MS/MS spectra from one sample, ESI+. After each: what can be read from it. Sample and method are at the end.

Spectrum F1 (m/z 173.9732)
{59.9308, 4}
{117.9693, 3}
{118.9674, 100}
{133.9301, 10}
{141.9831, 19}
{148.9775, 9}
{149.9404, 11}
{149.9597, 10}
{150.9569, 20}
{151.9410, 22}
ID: Reads as inorganic or metal-containing ion. (p = 0.80). RT 457 s.

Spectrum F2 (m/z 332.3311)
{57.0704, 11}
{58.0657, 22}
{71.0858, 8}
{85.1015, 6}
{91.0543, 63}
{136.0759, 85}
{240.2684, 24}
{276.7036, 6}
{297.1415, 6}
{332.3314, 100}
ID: Ion formula C23H42N+; adduct and structure open. Class: Benzene and substituted derivatives. (p = 1.00). RT 495 s.
Peaks: 57.0704 = C4H9+; 58.0657 = C3H8N+; 71.0858 = C5H11+; 85.1015 = C6H13+; 91.0543 = C7H7+; 240.2684 = C16H34N+ (loss of C7H8); 332.3314 = C23H42N+ (precursor)

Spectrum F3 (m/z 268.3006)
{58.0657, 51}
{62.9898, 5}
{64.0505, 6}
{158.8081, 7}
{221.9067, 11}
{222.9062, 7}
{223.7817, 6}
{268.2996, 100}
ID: Tentative composition C18H38N+. May be an in-source fragment. (p = 0.88). RT 455 s.
Peaks: 58.0657 = C3H8N+; 268.2996 = C18H38N+ (precursor)

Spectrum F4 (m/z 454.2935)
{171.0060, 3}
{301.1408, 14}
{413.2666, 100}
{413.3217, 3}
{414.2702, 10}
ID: Tentative composition C26H41NNaO4+. Another ion of the same compound would help confirm this. (p = 0.79). RT 545 s.
Peaks: 301.1408 = C16H22NaO4+; 413.2666 = C24H38NaO4+ (loss of C2H3N)

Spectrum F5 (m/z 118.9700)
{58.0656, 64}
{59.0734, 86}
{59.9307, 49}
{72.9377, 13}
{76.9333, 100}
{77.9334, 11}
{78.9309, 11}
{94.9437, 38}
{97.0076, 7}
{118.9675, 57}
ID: Reads as inorganic or metal-containing ion. (p = 0.80). RT 245 s.

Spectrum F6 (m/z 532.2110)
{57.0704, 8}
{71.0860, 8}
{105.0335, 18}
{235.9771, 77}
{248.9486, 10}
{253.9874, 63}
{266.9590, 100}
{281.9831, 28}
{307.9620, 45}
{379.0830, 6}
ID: Unassigned. RT 543 s.

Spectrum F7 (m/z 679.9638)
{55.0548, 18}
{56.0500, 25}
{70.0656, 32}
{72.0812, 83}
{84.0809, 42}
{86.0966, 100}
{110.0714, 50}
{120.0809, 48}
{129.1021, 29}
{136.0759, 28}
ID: No annotation. RT 279 s.

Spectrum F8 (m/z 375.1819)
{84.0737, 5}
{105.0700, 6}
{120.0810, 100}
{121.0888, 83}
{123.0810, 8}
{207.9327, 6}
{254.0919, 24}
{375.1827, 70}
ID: Ion C22H23N4O2+, likely [M+H]+ of C22H22N4O2; structure open. (p = 0.94). RT 482 s.
Peaks: 105.0700 = C8H9+; 120.0810 = C8H10N+; 121.0888 = C8H11N+•; 123.0810 = C8H11O+; 254.0919 = C14H12N3O2+; 375.1827 = C22H23N4O2+ (precursor)
Chance of each structure for C22H22N4O2 [M+H]+: 4,6-bis[(2,4-dimethylphenyl)diazenyl]benzene-1,3-diol, Cc1ccc(N=Nc2cc(N=Nc3ccc(C)cc3C)c(O)cc2O)c(C)c1 (0.10); Cc1ccc(NN=c2ccc(=O)c(=NNc3ccc(C)cc3C)c2=O)c(C)c1 (0.10); other (0.80)

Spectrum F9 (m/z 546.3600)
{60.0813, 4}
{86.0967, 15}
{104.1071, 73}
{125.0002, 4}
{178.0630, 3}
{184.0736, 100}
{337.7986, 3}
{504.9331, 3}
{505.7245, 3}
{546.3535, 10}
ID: Unassigned. RT 375 s.

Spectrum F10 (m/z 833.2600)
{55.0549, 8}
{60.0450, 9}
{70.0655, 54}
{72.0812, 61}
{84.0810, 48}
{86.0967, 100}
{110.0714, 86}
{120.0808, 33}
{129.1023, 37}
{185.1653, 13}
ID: Unknown. RT 264 s.

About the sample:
Species: Mus musculus
Acquired on: Q Exactive
Preparation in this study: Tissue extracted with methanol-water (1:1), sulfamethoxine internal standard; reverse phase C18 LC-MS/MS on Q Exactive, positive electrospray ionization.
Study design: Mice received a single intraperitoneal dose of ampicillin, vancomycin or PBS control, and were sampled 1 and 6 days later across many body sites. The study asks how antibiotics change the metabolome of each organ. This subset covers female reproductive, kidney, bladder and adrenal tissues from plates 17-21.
This injection: method: C18 reverse phase, positive ESI, Q Exactive; extract: methanol-water (1:1); sex: female; material: uterus
Dataset: ABX 3D Mouse Plates 17-21
Keywords: Antibiotics, mouse models
